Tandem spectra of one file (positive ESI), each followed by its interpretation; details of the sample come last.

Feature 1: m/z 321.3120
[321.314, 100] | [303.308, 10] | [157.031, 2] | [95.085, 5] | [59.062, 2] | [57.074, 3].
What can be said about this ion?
Tentative composition C22H41O+. This ion alone may not settle the call. RT 265 s.

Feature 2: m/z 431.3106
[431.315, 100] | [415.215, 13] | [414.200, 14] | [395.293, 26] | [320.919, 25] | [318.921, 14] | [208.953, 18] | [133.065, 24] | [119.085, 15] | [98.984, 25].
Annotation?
Neutral losses: 2 H2O to 395.293. By mass alone: 119.085 C9H11+. RT 45 s.

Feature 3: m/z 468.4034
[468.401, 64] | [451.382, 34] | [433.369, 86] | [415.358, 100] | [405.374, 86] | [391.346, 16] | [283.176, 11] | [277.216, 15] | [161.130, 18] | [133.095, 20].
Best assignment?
Neutral losses: H2O + NH3 to 433.369. Candidate ion formulas, none certain: C28H54NO4+ (score 0.62, explains 55%). Top candidate: [M+H]+ of C28H53NO4. Assuming C28H54NO4+: main product ions: 433.369 C28H49O3+, 415.358 C28H47O2+, 405.374 C27H49O2+. RT 142 s.

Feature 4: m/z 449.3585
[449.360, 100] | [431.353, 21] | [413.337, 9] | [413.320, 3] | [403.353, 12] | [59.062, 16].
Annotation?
Neutral losses: 2 H2O to 413.337, CH2O2 to 403.353. RT 142 s.

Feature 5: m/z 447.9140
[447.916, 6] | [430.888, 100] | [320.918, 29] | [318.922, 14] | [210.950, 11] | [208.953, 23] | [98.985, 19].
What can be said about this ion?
Reads as inorganic or metal-containing ion. RT 49 s.

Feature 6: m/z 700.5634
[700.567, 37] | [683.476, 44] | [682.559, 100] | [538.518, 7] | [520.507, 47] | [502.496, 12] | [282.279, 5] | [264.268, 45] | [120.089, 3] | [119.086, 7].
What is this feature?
By mass alone: 119.086 C9H11+. Candidate ion formulas, none certain: C47H74NO3+ (score 0.21, explains 79%). RT 366 s.

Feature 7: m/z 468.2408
[468.244, 80] <C20H38NO11+ precursor> | [451.219, 46] <C20H35O11+> | [433.207, 100] <C20H33O10+> | [389.179, 18] <C18H29O9+> | [323.174, 13] <C17H25NO5+•> | [261.132, 10] <C12H21O6+> | [235.114, 9] | [217.107, 58] <C10H17O5+> | [173.080, 36] <C8H13O4+> | [155.070, 27] <C8H11O3+>.
What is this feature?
Likely formula C20H34O11 ([M+NH4]+, ion C20H38NO11+). Likely class: Carboxylic acids and derivatives. RT 22 s.
Chance of each structure for C20H34O11 [M+NH4]+: O=C(O)CCCCC(=O)OCCOCCOC(=O)CCCCC(=O)OCCOCCO (in silico), p=0.11; other, p=0.89

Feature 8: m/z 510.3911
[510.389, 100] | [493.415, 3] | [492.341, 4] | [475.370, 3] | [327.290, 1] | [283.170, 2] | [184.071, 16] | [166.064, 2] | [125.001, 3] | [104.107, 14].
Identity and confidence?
The ion is C26H57NO6P+. A better scan would help confirm this. RT 179 s.

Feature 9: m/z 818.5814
[818.588, 100] <C44H85NO10P+ precursor> | [800.578, 20] <C44H83NO9P+> | [800.523, 1] | [745.469, 1] | [689.397, 1] | [413.269, 1] | [184.073, 17] <C5H15NO4P+>.
Best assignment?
Likely formula C44H84NO10P ([M+H]+, ion C44H85NO10P+). Likely class: Glycerophospholipids. RT 264 s.

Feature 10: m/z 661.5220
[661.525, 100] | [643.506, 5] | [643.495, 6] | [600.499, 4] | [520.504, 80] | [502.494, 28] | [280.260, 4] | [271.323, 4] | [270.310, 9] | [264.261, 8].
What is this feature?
Tentatively the lipid PE-Cer 34:1;O2 (C36H73N2O6P, [M+H]+). A better scan would help confirm this. RT 357 s.

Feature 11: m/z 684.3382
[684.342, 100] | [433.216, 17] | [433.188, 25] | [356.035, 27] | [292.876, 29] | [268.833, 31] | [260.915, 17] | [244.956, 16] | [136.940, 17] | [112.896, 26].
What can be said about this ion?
The ion is C30H54NO16+. A better scan would help confirm this. RT 23 s.

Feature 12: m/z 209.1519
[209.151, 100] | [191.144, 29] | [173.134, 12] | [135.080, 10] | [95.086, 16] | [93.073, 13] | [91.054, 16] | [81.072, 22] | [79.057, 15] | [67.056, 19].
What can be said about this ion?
By mass alone: 91.054 C7H7+. Possible markers: 91.054 (benzyl or tropylium). RT 183 s.

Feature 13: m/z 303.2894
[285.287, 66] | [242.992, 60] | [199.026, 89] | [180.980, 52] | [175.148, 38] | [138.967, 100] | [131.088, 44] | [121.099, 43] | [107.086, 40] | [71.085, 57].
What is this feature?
By mass alone: 71.085 C5H11+. RT 170 s.

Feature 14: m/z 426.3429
[426.341, 100] <C21H48NO7+ precursor> | [409.313, 82] <C21H45O7+> | [391.314, 9] | [391.276, 8] | [288.927, 4] | [283.177, 20] | [239.149, 7] <C10H23O6+> | [177.114, 4] | [133.086, 13] <C6H13O3+> | [89.060, 9] <C4H9O2+>.
What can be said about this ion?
Tentatively CCCCCCCCCOCCOCCOCCOCCOCCOCCO (C21H44O7, [M+NH4]+). Likely class: Organooxygen compounds. RT 59 s.
Chance of each structure for C21H44O7 [M+NH4]+: CCCCCCCCCOCCOCCOCCOCCOCCOCCO, p=0.50; other, p=0.50

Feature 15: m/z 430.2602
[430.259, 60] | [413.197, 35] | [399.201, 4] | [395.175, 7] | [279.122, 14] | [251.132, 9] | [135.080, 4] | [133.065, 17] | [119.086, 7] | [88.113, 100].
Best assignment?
By mass alone: 119.086 C9H11+, 88.113 C5H14N+. RT 59 s.

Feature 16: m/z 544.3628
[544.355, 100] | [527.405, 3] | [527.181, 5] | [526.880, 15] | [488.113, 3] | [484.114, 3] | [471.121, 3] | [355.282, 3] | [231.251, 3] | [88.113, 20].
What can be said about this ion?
By mass alone: 88.113 C5H14N+. RT 62 s.

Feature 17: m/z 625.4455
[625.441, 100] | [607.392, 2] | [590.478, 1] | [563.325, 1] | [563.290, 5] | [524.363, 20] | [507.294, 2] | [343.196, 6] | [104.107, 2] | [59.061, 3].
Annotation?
By mass alone: 104.107 C5H14NO+, 59.061 C2H7N2+. RT 148 s.

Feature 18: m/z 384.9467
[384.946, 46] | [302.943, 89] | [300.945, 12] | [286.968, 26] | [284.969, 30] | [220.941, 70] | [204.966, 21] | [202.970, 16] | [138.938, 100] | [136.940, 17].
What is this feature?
Reads as inorganic or metal-containing ion. RT 27 s.

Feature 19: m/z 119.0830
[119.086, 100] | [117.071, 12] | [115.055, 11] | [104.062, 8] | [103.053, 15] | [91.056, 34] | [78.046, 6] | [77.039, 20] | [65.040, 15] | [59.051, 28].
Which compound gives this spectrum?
Unassigned. RT 42 s.

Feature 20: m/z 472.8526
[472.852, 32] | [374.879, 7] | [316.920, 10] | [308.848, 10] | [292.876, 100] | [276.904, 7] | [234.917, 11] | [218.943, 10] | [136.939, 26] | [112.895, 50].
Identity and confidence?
Reads as inorganic or metal-containing ion. RT 28 s.

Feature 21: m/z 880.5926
[880.581, 17] <C45H87NO13P+ precursor> | [863.555, 16] | [603.533, 100] <C39H71O4+>.
Which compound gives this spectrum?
Likely formula C45H83O13P ([M+NH4]+, ion C45H87NO13P+). Likely class: Glycerophospholipids. RT 341 s.

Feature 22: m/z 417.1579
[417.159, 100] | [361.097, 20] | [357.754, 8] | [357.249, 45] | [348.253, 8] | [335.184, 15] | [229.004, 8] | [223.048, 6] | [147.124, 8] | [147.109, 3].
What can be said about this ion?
Neutral losses: C4H8 to 361.097. By mass alone: 147.124 C5H15N4O+. RT 322 s.

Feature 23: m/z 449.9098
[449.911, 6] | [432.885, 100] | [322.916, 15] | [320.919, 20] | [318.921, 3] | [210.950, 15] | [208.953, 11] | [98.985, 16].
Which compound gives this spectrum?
Reads as inorganic or metal-containing ion. RT 50 s.

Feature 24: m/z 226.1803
[226.179, 100] <C13H24NO2+ precursor> | [209.154, 18] <C13H21O2+> | [208.165, 18] | [191.143, 16] <C13H19O+> | [173.131, 45] | [163.146, 17] | [131.085, 20] <C10H11+> | [95.086, 18] <C7H11+> | [93.071, 18] <C7H9+> | [81.071, 21] <C6H9+>.
Which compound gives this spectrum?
Likely formula C13H23NO2 ([M+H]+, ion C13H24NO2+). RT 183 s.

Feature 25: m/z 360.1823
[360.181, 3] <C20H26NO5+ precursor> | [343.154, 15] <C20H23O5+> | [163.075, 100] <C10H11O2+> | [105.034, 18] <C7H5O+>.
What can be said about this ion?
Tentatively Di(propylene glycol) dibenzoate, CC(COCC(C)OC(=O)c1ccccc1)OC(=O)c1ccccc1 or a related isomer (C20H22O5, [M+NH4]+). RT 58 s.
Chance of each structure for C20H22O5 [M+NH4]+: Di(propylene glycol) dibenzoate, CC(COCC(C)OC(=O)c1ccccc1)OC(=O)c1ccccc1, p=0.40; 3-(3-benzoyloxypropoxy)propyl benzoate, O=C(OCCCOCCCOC(=O)c1ccccc1)c1ccccc1, p=0.08; 2-(2-benzoyloxypropoxy)propyl benzoate, CC(COC(=O)c1ccccc1)OCC(C)OC(=O)c1ccccc1, p=0.04; 2-(1-benzoyloxypropan-2-yloxy)propyl benzoate, CC(COC(=O)c1ccccc1)OC(C)COC(=O)c1ccccc1, p=0.03; other, p=0.45

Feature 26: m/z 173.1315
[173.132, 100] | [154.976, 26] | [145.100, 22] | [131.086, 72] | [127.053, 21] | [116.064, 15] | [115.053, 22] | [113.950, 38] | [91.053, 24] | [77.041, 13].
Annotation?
The ion is C13H17+. Possibly formed in the source. RT 180 s.

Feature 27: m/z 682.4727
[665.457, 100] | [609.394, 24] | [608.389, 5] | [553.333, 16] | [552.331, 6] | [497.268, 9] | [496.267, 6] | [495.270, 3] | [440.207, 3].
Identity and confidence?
Tentative composition C42H67NO4P+. The selected precursor is its M+2 isotope peak. RT 460 s.

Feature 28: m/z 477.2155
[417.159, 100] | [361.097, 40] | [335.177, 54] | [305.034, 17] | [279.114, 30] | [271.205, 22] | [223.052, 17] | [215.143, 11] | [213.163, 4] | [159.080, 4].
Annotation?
Candidate ion formulas, none certain: C29H34O4P+ (score 0.71, explains 93%). Top candidate: [M+H]+ of C29H33O4P. Assuming C29H34O4P+: peaks explained: 417.159 C26H26O3P+, 361.097 C22H18O3P+, 305.034 C18H10O3P+, 279.114 C15H20O3P+, 271.205 C19H27O+, 223.052 C11H12O3P+, 215.143 C15H19O+, 213.163 C16H21+, 159.080 C11H11O+. RT 278 s.

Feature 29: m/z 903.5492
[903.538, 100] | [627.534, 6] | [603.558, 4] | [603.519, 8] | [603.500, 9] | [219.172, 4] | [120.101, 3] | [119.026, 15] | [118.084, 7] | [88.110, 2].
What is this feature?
By mass alone: 120.101 C5H14NO2+. RT 341 s.

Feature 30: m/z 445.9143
[445.919, 6] <C9H19Cl6NO4P+ precursor> | [428.890, 100] <C9H16Cl6O4P+> | [318.922, 35] | [208.952, 29] <C3H8Cl2O4P+> | [98.984, 16].
Identity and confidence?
Likely Tris(1,3-dichloro-2-propyl) phosphate, O=P(OC(CCl)CCl)(OC(CCl)CCl)OC(CCl)CCl (C9H15Cl6O4P, [M+NH4]+). Likely class: Organic phosphoric acids and derivatives. RT 50 s.
Chance of each structure for C9H15Cl6O4P [M+NH4]+: Tris(1,3-dichloro-2-propyl) phosphate, O=P(OC(CCl)CCl)(OC(CCl)CCl)OC(CCl)CCl, p=0.74; tris(2,3-dichloropropyl) phosphate, O=P(OCC(Cl)CCl)(OCC(Cl)CCl)OCC(Cl)CCl, p=0.07; other, p=0.19

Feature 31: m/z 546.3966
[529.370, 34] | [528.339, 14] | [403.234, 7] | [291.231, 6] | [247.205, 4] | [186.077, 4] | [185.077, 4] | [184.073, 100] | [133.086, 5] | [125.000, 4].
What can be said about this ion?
Neutral losses: NH3 to 529.370. RT 89 s.

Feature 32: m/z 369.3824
[369.382, 100] <C23H49N2O+ precursor> | [352.365, 4] | [324.325, 66] <C21H42NO+> | [309.013, 2] | [83.086, 1].
What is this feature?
Likely formula C23H48N2O ([M+H]+, ion C23H49N2O+). RT 316 s.
Chance of each structure for C23H48N2O [M+H]+: Stearamidopropyl dimethylamine, CCCCCCCCCCCCCCCCCC(=O)NCCCN(C)C, p=0.42; N-[3-(dimethylamino)propyl]-16-methylheptadecanamide, CC(C)CCCCCCCCCCCCCCC(=O)NCCCN(C)C, p=0.26; N-[1-(dimethylamino)propan-2-yl]octadecanamide, CCCCCCCCCCCCCCCCCC(=O)NC(C)CN(C)C, p=0.08; other, p=0.24

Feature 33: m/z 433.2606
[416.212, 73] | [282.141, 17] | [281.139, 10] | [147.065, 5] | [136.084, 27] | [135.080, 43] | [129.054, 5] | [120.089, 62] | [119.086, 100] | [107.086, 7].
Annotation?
By mass alone: 119.086 C9H11+, 107.086 C8H11+. RT 37 s.

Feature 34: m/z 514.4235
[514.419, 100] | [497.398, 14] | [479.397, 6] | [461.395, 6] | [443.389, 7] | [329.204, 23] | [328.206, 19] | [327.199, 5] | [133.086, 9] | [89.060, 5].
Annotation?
Neutral losses: NH3 to 497.398. By mass alone: 89.060 C4H9O2+. Possible markers: 89.060 (polyethylene glycol unit). RT 97 s.

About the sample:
Sample origin: Homo sapiens
Material: plasma
Clinical group: control
Data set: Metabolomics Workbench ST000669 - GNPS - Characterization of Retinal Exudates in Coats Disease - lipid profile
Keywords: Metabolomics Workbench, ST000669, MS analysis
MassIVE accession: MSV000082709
